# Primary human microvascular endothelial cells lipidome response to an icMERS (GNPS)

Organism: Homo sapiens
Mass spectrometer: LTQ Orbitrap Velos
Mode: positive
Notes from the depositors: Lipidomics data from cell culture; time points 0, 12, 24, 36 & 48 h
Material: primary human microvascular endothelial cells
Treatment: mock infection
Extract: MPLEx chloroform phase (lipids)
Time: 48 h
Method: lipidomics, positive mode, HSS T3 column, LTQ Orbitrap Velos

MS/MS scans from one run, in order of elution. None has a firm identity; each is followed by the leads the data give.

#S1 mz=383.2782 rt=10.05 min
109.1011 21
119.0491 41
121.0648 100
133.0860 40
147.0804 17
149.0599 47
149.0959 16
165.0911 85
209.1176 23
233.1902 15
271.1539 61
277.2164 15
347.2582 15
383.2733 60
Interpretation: Likely Triton X-45(n=4), CC(C)(C)CC(C)(C)c1ccc(OCCOCCOCCOCCO)cc1 (C22H38O5, [M+H]+). Likely class: Benzene and substituted derivatives. Confidence 0.73.
Peaks: m/z 109.1011 C8H13+ | m/z 119.0491 C8H7O+ | m/z 121.0648 C8H9O+ | m/z 147.0804 C10H11O+ | m/z 149.0599 C9H9O2+ | m/z 149.0959 C10H13O+ | m/z 165.0911 C10H13O2+ | m/z 209.1176 C12H17O3+ | m/z 233.1902 C16H25O+ (*CCOc1ccc(C(C)(C)CC(C)(C)C)cc1) | m/z 271.1539 C14H23O5+ (*c1ccc(OCCOCCOCCOCCO)cc1) | m/z 277.2164 C18H29O2+ (*CCOCCOc1ccc(C(C)(C)CC(C)(C)C)cc1) | m/z 347.2582 C22H35O3+ loss of 2 H2O
Ranked candidates for C22H38O5 [M+H]+: Triton X-45(n=4), CC(C)(C)CC(C)(C)c1ccc(OCCOCCOCCOCCO)cc1: 73% | something else: 27%

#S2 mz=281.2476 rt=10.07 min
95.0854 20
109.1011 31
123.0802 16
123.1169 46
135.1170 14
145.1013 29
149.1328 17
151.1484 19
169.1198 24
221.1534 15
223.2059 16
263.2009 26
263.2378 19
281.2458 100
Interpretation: Ion formula probably C18H33O2+. Confidence 0.86.
Peaks: m/z 95.0854 C7H11+ | m/z 109.1011 C8H13+ | m/z 123.0802 C8H11O+ | m/z 123.1169 C9H15+ | m/z 135.1170 C10H15+ | m/z 145.1013 C11H13+ | m/z 149.1328 C11H17+ | m/z 151.1484 C11H19+ | m/z 223.2059 C15H27O+ loss of C3H6O | m/z 263.2378 C18H31O+ loss of H2O | m/z 281.2458 C18H33O2+ (precursor)

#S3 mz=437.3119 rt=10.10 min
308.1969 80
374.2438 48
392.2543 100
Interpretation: Ion formula probably C23H41N4O4+. Confidence 0.54.
Peaks: m/z 308.1969 C16H26N3O3+ | m/z 374.2438 C21H32N3O3+ loss of C2H9NO | m/z 392.2543 C21H34N3O4+ loss of C2H7N

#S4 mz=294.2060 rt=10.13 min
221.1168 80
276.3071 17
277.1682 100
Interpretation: The ion is C17H28NO3+.

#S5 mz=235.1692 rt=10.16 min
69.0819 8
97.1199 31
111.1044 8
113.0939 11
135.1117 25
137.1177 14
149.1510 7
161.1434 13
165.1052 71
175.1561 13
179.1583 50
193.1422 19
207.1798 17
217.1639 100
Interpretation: Ion formula probably C15H23O2+. Some main peaks are unassigned, so the spectrum may be mixed.

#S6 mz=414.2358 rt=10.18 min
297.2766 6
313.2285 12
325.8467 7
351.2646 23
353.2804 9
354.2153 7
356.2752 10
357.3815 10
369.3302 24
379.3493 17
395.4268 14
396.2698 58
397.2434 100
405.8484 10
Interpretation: The ion is C21H33N3NaO4+. This ion alone may not settle the call.

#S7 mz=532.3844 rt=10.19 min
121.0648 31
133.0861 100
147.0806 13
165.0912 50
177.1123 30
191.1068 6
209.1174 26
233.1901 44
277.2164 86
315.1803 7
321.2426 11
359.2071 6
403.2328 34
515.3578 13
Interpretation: Likely CC(C)(C)CC(C)(C)c1ccc(OCCOCCOCCOCCOCCOCCOCCO)cc1 (C28H50O8, [M+NH4]+). Likely class: Benzene and substituted derivatives. Confidence 0.74.
Peaks: m/z 121.0648 C8H9O+ | m/z 147.0806 C10H11O+ | m/z 165.0912 C10H13O2+ | m/z 191.1068 C12H15O2+ | m/z 209.1174 C12H17O3+ | m/z 233.1901 C16H25O+ (*CCOc1ccc(C(C)(C)CC(C)(C)C)cc1) | m/z 277.2164 C18H29O2+ (*CCOCCOc1ccc(C(C)(C)CC(C)(C)C)cc1) | m/z 315.1803 C16H27O6+ | m/z 359.2071 C18H31O7+ | m/z 403.2328 C20H35O8+ (*c1ccc(OCCOCCOCCOCCOCCOCCOCCO)cc1) | m/z 515.3578 C28H51O8+ loss of NH3
Ranked candidates for C28H50O8 [M+NH4]+: CC(C)(C)CC(C)(C)c1ccc(OCCOCCOCCOCCOCCOCCOCCO)cc1: 74% | something else: 26%

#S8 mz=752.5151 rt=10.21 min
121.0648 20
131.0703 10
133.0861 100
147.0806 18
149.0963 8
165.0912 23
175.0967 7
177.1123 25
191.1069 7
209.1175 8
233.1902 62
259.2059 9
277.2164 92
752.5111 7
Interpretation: Tentatively CC(C)(C)CC(C)(C)c1ccc(OCCOCCOCCOCCOCCOCCOCCOCCOCCOCCOCCOCCO)cc1 or a related isomer (C38H70O13, [M+NH4]+). Confidence 0.51.
Peaks: m/z 121.0648 C8H9O+ | m/z 131.0703 C6H11O3+ | m/z 133.0861 C6H13O3+ | m/z 147.0806 C10H11O+ | m/z 149.0963 C10H13O+ | m/z 165.0912 C10H13O2+ | m/z 175.0967 C8H15O4+ | m/z 177.1123 C8H17O4+ | m/z 191.1069 C12H15O2+ | m/z 209.1175 C12H17O3+ | m/z 233.1902 C16H25O+ | m/z 259.2059 C18H27O+ | m/z 277.2164 C18H29O2+ | m/z 752.5111 C38H74NO13+ (precursor)
Ranked candidates for C38H70O13 [M+NH4]+: CC(C)(C)CC(C)(C)c1ccc(OCCOCCOCCOCCOCCOCCOCCOCCOCCOCCOCCOCCO)cc1: 25% | CCCCCCCCc1ccc(OCCOCCOCCOCCOCCOCCOCCOCCOCCOCCOCCOCCO)cc1: 17% | something else: 58%

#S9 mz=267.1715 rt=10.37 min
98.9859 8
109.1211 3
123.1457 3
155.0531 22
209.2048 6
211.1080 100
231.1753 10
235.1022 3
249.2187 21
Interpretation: The ion is C12H28O4P+.

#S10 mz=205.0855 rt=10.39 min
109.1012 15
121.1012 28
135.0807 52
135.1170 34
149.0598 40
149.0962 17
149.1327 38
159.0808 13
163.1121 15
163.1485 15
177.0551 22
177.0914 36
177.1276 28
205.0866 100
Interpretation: Ion formula probably C12H13O3+. Confidence 0.62.
Peaks: m/z 121.1012 C9H13+ loss of C3O3 | m/z 135.0807 C9H11O+ loss of C3H2O2 | m/z 149.0598 C9H9O2+ loss of C3H4O | m/z 149.0962 C10H13O+ loss of C2O2 | m/z 159.0808 C11H11O+ loss of CH2O2 | m/z 177.0551 C10H9O3+ loss of C2H4 | m/z 177.0914 C11H13O2+ loss of CO | m/z 205.0866 C12H13O3+ (precursor)
Ranked candidates for C12H14O4 [M+H-H2O]+: 4-(4-ethoxyphenyl)-4-oxobutanoic acid, CCOc1ccc(C(=O)CCC(=O)O)cc1: 17% | something else: 83%

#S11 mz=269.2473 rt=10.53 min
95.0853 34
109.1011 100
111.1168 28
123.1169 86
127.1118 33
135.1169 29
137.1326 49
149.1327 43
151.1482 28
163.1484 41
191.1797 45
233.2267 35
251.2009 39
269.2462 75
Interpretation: Ion C17H33O2+, likely [M+H]+ of C17H32O2; structure open. Confidence 0.85.
Peaks: m/z 95.0853 C7H11+ | m/z 109.1011 C8H13+ | m/z 111.1168 C8H15+ | m/z 123.1169 C9H15+ | m/z 127.1118 C8H15O+ | m/z 135.1169 C10H15+ | m/z 137.1326 C10H17+ | m/z 151.1482 C11H19+ | m/z 191.1797 C14H23+ loss of C3H10O2 | m/z 233.2267 C17H29+ loss of 2 H2O | m/z 269.2462 C17H33O2+ (precursor)

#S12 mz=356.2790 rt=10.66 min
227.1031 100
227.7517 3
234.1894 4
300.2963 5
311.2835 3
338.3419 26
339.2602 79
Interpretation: The ion is C20H38NO4+. This scan alone may not settle the call. Some main peaks are unassigned, so the spectrum may be mixed.

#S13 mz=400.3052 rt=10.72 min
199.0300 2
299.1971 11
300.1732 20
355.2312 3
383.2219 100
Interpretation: The ion is C22H42NO5+. This scan alone may not settle the call. Some main peaks are unassigned, so the spectrum may be mixed.

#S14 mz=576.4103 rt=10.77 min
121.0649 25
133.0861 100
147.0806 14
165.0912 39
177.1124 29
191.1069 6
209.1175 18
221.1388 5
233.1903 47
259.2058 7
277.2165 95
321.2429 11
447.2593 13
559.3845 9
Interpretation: Tentatively Anapoe-X-114, CC(C)(C)CC(C)(C)c1ccc(OCCOCCOCCOCCOCCOCCOCCOCCO)cc1 (C30H54O9, [M+NH4]+). Likely class: Benzene and substituted derivatives. Confidence 0.61.
Peaks: m/z 121.0649 C8H9O+ | m/z 133.0861 C6H13O3+ | m/z 147.0806 C10H11O+ | m/z 165.0912 C10H13O2+ | m/z 177.1124 C8H17O4+ | m/z 191.1069 C12H15O2+ | m/z 209.1175 C12H17O3+ | m/z 221.1388 C10H21O5+ | m/z 233.1903 C16H25O+ | m/z 259.2058 C18H27O+ | m/z 277.2165 C18H29O2+ | m/z 447.2593 C22H39O9+ | m/z 559.3845 C30H55O9+ loss of NH3
Ranked candidates for C30H54O9 [M+NH4]+: Anapoe-X-114, CC(C)(C)CC(C)(C)c1ccc(OCCOCCOCCOCCOCCOCCOCCOCCO)cc1: 61% | something else: 39%

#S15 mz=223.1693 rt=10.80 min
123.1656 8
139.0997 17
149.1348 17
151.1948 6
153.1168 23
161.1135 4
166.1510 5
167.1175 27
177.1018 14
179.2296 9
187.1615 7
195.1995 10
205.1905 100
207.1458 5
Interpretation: The ion is C14H23O2+. This scan alone may not settle the call. Some main peaks are unassigned, so the spectrum may be mixed.

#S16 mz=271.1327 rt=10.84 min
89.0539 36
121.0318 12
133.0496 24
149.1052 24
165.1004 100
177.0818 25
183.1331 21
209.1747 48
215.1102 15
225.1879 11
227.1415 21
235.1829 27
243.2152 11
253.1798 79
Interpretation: The ion is C17H19O3+. This scan alone may not settle the call. Some main peaks are unassigned, so the spectrum may be mixed.

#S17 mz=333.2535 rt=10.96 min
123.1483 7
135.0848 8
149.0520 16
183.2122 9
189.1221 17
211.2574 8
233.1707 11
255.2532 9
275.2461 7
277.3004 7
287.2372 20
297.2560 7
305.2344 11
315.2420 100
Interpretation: Ion C20H33N2O2+, likely [M+H]+ of C20H32N2O2; structure open. Confidence 0.84.
Peaks: m/z 305.2344 C19H31NO2+• | m/z 315.2420 C20H31N2O+ loss of H2O

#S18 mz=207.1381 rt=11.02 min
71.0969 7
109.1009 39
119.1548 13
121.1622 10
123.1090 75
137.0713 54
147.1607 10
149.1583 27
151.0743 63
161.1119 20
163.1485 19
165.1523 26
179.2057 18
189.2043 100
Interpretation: Ion formula probably C13H19O2+. This scan alone may not settle the call. Some main peaks are unassigned, so the spectrum may be mixed.

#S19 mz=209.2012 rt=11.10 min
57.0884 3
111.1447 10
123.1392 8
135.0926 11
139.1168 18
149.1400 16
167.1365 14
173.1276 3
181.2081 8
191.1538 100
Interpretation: Ion formula probably C13H25N2+. This scan alone may not settle the call. Some main peaks are unassigned, so the spectrum may be mixed.

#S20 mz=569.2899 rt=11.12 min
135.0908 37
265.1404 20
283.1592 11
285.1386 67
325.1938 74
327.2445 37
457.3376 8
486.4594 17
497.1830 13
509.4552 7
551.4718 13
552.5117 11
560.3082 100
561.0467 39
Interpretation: Ion formula probably C36H41O6+. This scan alone may not settle the call. Some main peaks are unassigned, so the spectrum may be mixed.

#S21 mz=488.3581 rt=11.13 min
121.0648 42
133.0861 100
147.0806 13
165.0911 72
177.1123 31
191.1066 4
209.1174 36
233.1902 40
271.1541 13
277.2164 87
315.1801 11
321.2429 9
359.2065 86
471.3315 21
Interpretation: Likely CC(C)(C)CC(C)(C)c1ccc(OCCOCCOCCOCCOCCOCCO)cc1 (C26H46O7, [M+NH4]+). Likely class: Benzene and substituted derivatives. Confidence 0.73.
Peaks: m/z 121.0648 C8H9O+ | m/z 147.0806 C10H11O+ | m/z 165.0911 C10H13O2+ | m/z 191.1066 C12H15O2+ | m/z 209.1174 C12H17O3+ | m/z 233.1902 C16H25O+ (*CCOc1ccc(C(C)(C)CC(C)(C)C)cc1) | m/z 271.1541 C14H23O5+ | m/z 315.1801 C16H27O6+ | m/z 359.2065 C18H31O7+ (*c1ccc(OCCOCCOCCOCCOCCOCCO)cc1) | m/z 471.3315 C26H47O7+ loss of NH3
Ranked candidates for C26H46O7 [M+NH4]+: CC(C)(C)CC(C)(C)c1ccc(OCCOCCOCCOCCOCCOCCO)cc1: 73% | something else: 27%

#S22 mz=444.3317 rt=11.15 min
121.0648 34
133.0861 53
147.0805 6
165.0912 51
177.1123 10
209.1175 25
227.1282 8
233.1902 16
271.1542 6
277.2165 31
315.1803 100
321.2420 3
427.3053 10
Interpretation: Likely CC(C)(C)CC(C)(C)c1ccc(OCCOCCOCCOCCOCCO)cc1 (C24H42O6, [M+NH4]+). Likely class: Benzene and substituted derivatives. Confidence 0.71.
Peaks: m/z 121.0648 C8H9O+ | m/z 147.0805 C10H11O+ | m/z 165.0912 C10H13O2+ | m/z 209.1175 C12H17O3+ | m/z 227.1282 C12H19O4+ | m/z 233.1902 C16H25O+ (*CCOc1ccc(C(C)(C)CC(C)(C)C)cc1) | m/z 271.1542 C14H23O5+ | m/z 315.1803 C16H27O6+ (*c1ccc(OCCOCCOCCOCCOCCO)cc1) | m/z 427.3053 C24H43O6+ loss of NH3
Ranked candidates for C24H42O6 [M+NH4]+: CC(C)(C)CC(C)(C)c1ccc(OCCOCCOCCOCCOCCO)cc1: 71% | CCCCCC(C)(C)c1ccc(OCCOCCOCCOCCOCCO)cc1: 4% | something else: 25%

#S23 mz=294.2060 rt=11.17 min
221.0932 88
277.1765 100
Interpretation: Ion formula probably C17H28NO3+.

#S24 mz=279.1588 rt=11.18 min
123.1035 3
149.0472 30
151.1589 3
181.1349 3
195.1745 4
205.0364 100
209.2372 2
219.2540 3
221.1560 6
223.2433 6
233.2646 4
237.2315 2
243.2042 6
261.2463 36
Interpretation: The ion is C16H23O4+. This scan alone may not settle the call. Some main peaks are unassigned, so the spectrum may be mixed.

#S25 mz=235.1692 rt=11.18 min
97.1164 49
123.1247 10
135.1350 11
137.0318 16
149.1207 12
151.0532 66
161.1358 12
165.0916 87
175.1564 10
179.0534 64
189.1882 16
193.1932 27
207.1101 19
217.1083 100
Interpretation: The ion is C15H23O2+. This scan alone may not settle the call. Some main peaks are unassigned, so the spectrum may be mixed.

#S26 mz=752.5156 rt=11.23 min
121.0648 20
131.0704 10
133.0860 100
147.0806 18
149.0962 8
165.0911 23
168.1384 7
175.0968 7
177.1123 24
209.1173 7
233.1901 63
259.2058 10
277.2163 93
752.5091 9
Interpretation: Tentatively CC(C)(C)CC(C)(C)c1ccc(OCCOCCOCCOCCOCCOCCOCCOCCOCCOCCOCCOCCO)cc1 or a related isomer (C38H70O13, [M+NH4]+). Confidence 0.51.
Peaks: m/z 121.0648 C8H9O+ | m/z 131.0704 C6H11O3+ | m/z 133.0860 C6H13O3+ | m/z 147.0806 C10H11O+ | m/z 149.0962 C10H13O+ | m/z 165.0911 C10H13O2+ | m/z 168.1384 C10H18NO+ | m/z 175.0968 C8H15O4+ | m/z 177.1123 C8H17O4+ | m/z 209.1173 C12H17O3+ | m/z 233.1901 C16H25O+ | m/z 259.2058 C18H27O+ | m/z 277.2163 C18H29O2+ | m/z 752.5091 C38H74NO13+ (precursor)
Ranked candidates for C38H70O13 [M+NH4]+: CC(C)(C)CC(C)(C)c1ccc(OCCOCCOCCOCCOCCOCCOCCOCCOCCOCCOCCOCCO)cc1: 25% | CCCCCCCCc1ccc(OCCOCCOCCOCCOCCOCCOCCOCCOCCOCCOCCOCCO)cc1: 17% | something else: 58%

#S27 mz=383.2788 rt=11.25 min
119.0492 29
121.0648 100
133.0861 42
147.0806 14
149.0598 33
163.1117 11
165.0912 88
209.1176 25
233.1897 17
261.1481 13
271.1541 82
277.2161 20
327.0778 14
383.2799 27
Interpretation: Likely Triton X-45(n=4), CC(C)(C)CC(C)(C)c1ccc(OCCOCCOCCOCCO)cc1 (C22H38O5, [M+H]+). Likely class: Benzene and substituted derivatives. Confidence 0.75.
Peaks: m/z 119.0492 C8H7O+ | m/z 121.0648 C8H9O+ | m/z 147.0806 C10H11O+ | m/z 149.0598 C9H9O2+ | m/z 163.1117 C11H15O+ | m/z 165.0912 C10H13O2+ | m/z 209.1176 C12H17O3+ | m/z 233.1897 C16H25O+ (*CCOc1ccc(C(C)(C)CC(C)(C)C)cc1) | m/z 271.1541 C14H23O5+ (*c1ccc(OCCOCCOCCOCCO)cc1) | m/z 277.2161 C18H29O2+ (*CCOCCOc1ccc(C(C)(C)CC(C)(C)C)cc1) | m/z 383.2799 C22H39O5+ (precursor)
Ranked candidates for C22H38O5 [M+H]+: Triton X-45(n=4), CC(C)(C)CC(C)(C)c1ccc(OCCOCCOCCOCCO)cc1: 75% | something else: 25%

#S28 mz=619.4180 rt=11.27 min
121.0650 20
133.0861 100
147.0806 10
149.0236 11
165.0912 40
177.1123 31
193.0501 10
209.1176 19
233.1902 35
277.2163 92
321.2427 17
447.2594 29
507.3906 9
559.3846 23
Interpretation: Low-mass fragments fit 133.0861 C6H13O3+, 121.0650 C8H9O+. Often a marker: 133.0861 (polyethylene glycol unit); isomers are possible. Formula: undetermined. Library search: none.

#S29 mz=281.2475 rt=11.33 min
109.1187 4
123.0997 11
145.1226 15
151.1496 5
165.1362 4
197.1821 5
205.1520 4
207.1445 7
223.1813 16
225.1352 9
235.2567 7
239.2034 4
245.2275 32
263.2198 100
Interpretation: Ion formula probably C18H33O2+. Some main peaks are unassigned, so the spectrum may be mixed.
